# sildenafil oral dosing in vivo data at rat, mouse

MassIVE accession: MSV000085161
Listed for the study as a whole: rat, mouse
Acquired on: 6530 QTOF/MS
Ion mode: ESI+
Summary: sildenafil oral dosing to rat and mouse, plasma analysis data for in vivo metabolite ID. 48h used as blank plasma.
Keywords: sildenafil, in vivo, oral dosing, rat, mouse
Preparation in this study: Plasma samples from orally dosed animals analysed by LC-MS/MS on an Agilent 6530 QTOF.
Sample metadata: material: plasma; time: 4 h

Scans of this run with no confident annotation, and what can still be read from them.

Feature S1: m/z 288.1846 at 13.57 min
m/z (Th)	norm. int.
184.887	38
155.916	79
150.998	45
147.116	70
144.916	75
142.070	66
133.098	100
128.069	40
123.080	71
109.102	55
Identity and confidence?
Low-mass fragments fit 109.102 C8H13+. No confident formula. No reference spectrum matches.

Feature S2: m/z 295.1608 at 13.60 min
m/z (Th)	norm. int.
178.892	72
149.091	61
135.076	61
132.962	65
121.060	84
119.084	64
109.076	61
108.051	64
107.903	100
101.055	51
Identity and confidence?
Low-mass fragments fit 149.091 C5H13N2O3+, 109.076 C6H9N2+. No confident formula. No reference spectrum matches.

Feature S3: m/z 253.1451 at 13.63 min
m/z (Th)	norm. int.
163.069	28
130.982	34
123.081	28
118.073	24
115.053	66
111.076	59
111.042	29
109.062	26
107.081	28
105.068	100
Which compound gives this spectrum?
Tentative composition C14H21O4+. This spectrum alone may not be enough to confirm it. Much of the strong signal is not assigned to this ion.

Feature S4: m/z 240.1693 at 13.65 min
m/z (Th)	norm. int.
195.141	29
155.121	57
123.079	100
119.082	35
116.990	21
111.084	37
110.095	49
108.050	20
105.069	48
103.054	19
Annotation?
No confident formula. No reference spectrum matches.

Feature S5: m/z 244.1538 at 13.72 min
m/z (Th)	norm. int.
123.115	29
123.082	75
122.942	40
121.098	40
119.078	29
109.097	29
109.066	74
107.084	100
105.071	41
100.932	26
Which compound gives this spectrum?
Tentative composition C12H22NO4+. Much of the strong signal is not assigned to this ion.

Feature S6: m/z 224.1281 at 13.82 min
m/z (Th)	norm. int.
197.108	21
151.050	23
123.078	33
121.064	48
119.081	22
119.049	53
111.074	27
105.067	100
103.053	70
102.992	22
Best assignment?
Tentative composition C12H18NO3+. Much of the strong signal is not assigned to this ion.

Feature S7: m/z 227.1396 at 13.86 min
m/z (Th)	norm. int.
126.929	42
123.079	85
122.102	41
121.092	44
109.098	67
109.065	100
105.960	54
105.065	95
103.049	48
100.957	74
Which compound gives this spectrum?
Tentative composition C11H19N2O3+. This ion alone may not settle the call. Much of the strong signal is not assigned to this ion.

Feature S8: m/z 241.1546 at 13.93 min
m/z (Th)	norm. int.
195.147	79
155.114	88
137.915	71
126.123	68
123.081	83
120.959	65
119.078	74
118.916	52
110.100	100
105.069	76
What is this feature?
Tentative composition C12H21N2O3+. Much of the strong signal is not assigned to this ion.
